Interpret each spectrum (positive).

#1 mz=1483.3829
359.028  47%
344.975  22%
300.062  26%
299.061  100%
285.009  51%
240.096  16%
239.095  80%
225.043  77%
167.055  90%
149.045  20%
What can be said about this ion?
Reads as siloxane background ion. Observed at 68.2 min.

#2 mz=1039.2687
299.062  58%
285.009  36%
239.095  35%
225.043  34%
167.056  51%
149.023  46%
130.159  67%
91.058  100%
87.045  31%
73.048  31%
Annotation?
Low-mass fragments fit 130.159 C8H20N+, 87.045 C4H7O2+. No confident formula. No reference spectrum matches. Observed at 68.2 min.

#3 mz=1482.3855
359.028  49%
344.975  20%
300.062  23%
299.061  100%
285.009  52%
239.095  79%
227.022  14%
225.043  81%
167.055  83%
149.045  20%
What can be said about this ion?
Reads as siloxane background ion. Observed at 68.3 min.

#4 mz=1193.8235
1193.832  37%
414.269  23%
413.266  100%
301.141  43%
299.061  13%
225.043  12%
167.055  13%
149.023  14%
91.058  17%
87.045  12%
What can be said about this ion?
Low-mass fragments fit 87.045 C4H7O2+. No confident formula. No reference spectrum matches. Observed at 68.3 min.

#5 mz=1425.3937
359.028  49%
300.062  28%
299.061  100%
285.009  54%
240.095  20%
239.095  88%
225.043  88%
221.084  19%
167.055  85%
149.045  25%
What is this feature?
Reads as siloxane background ion. Observed at 68.3 min.

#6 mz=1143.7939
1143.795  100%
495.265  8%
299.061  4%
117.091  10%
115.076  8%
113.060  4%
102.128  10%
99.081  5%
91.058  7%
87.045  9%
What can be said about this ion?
Low-mass fragments fit 102.128 C6H16N+, 87.045 C4H7O2+. No confident formula. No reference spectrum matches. Observed at 68.3 min.

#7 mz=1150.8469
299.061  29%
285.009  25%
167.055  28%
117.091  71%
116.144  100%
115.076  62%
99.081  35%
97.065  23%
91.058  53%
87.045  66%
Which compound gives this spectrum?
Low-mass fragments fit 116.144 C7H18N+, 87.045 C4H7O2+. No confident formula. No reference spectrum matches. Observed at 68.4 min.

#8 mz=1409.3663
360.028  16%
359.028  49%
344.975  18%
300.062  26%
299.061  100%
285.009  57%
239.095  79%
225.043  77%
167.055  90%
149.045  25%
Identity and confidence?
Reads as siloxane background ion. Observed at 68.4 min.

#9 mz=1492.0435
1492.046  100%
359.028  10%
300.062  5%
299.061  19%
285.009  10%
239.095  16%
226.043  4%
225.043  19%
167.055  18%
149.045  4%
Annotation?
Reads as siloxane background ion. Observed at 68.4 min.

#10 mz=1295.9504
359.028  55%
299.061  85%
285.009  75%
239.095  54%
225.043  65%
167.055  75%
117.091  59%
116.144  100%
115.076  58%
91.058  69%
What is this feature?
Low-mass fragments fit 116.144 C7H18N+. No confident formula. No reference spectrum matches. Observed at 68.4 min.

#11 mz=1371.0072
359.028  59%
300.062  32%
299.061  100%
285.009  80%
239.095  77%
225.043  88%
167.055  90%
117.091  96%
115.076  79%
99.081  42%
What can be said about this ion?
Reads as siloxane background ion. Observed at 68.5 min.

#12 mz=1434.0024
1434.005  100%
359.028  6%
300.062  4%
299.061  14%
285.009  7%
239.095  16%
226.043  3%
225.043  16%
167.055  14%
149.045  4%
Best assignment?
Reads as siloxane background ion. Observed at 68.5 min.

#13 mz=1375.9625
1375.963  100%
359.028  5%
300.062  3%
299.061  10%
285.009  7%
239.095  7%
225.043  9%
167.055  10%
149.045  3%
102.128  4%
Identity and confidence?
Reads as siloxane background ion. Observed at 68.5 min.

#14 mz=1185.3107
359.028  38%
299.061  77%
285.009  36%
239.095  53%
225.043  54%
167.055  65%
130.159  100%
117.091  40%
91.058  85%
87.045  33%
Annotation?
Reads as siloxane background ion. Observed at 68.5 min.

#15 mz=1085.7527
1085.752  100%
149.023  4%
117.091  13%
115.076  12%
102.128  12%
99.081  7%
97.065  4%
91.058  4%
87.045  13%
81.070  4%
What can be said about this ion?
Low-mass fragments fit 102.128 C6H16N+, 87.045 C4H7O2+, 81.070 C6H9+. No confident formula. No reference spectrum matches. Observed at 68.5 min.

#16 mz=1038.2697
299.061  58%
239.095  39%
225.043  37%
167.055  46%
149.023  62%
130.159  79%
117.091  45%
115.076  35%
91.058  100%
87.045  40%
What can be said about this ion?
Reads as siloxane background ion. Observed at 68.6 min.

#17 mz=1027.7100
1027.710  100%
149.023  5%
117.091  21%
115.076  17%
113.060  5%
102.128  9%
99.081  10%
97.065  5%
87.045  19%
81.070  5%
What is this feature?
Main product ions: 117.091 C6H13O2+, 115.076 C6H11O2+, 113.060 C6H9O2+, 99.081 C6H11O+, 87.045 C4H7O2+, 81.070 C6H9+. Tentative composition C51H104NaO18+. Observed at 68.6 min.

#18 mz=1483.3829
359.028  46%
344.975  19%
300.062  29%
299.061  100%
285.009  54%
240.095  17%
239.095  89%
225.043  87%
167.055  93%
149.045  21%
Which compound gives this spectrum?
Reads as siloxane background ion. Observed at 68.6 min.

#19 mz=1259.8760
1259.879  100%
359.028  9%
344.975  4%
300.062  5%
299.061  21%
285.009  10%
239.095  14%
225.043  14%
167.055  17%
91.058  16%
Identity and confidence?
Reads as siloxane background ion. Observed at 68.7 min.

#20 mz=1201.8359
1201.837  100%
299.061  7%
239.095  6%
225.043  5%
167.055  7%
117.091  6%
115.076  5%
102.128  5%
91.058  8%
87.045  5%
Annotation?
Reads as siloxane background ion. Observed at 68.7 min.

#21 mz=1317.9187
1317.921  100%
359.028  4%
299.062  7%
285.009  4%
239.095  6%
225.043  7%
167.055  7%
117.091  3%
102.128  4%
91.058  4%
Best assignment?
Reads as siloxane background ion. Observed at 68.7 min.

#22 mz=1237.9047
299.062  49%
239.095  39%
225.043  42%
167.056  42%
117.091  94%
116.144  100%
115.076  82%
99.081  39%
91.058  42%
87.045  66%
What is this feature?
Low-mass fragments fit 116.144 C7H18N+, 87.045 C4H7O2+. No confident formula. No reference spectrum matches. Observed at 68.8 min.

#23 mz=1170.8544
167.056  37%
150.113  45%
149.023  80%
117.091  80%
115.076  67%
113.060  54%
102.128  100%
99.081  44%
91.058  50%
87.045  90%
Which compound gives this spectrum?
Low-mass fragments fit 150.113 C6H16NO3+, 102.128 C6H16N+, 87.045 C4H7O2+. No confident formula. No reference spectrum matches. Observed at 68.9 min.

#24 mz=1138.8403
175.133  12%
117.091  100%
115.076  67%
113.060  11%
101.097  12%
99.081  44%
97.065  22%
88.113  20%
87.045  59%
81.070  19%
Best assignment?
Low-mass fragments fit 88.113 C5H14N+, 87.045 C4H7O2+, 81.070 C6H9+. No confident formula. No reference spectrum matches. Observed at 69.0 min.

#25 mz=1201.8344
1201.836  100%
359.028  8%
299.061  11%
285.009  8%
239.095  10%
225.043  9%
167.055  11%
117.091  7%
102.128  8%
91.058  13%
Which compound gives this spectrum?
Reads as siloxane background ion. Observed at 69.0 min.

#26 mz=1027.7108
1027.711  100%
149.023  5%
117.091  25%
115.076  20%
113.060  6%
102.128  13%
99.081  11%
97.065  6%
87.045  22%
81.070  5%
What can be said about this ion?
Main product ions: 117.091 C6H13O2+, 87.045 C4H7O2+. Tentative composition C51H104NaO18+. Observed at 69.0 min.

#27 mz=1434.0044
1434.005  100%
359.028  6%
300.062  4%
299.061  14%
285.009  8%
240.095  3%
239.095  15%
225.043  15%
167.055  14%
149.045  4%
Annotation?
Reads as siloxane background ion. Observed at 69.1 min.

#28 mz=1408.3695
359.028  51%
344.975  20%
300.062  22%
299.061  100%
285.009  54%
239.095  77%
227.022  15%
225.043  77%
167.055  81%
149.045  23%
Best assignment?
Reads as siloxane background ion. Observed at 69.1 min.

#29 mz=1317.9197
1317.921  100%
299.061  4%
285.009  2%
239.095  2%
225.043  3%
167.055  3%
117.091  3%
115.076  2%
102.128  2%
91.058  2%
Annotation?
Reads as siloxane background ion. Observed at 69.1 min.

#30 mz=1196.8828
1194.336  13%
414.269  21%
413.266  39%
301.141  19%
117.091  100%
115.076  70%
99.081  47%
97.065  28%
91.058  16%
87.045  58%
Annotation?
Low-mass fragments fit 87.045 C4H7O2+. No confident formula. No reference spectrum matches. Observed at 69.2 min.

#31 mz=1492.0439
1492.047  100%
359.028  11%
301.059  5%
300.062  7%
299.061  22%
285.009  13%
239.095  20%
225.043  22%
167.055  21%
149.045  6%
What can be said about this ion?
Reads as siloxane background ion. Observed at 69.2 min.

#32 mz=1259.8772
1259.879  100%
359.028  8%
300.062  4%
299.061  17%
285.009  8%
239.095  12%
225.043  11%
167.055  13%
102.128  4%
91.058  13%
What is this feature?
Reads as siloxane background ion. Observed at 69.2 min.

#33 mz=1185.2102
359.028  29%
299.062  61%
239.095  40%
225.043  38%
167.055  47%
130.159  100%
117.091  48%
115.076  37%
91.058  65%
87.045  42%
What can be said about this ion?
Low-mass fragments fit 130.159 C8H20N+, 87.045 C4H7O2+. No confident formula. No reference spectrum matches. Observed at 69.3 min.

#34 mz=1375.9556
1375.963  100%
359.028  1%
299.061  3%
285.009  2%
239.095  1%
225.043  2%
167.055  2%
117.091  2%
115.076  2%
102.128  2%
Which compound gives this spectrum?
Reads as siloxane background ion. Observed at 69.3 min.

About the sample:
Organism or sample type: Theonella swinhoei
Mass spectrometer: Q Exactive
Sample: strain: yellow chemotype
Project: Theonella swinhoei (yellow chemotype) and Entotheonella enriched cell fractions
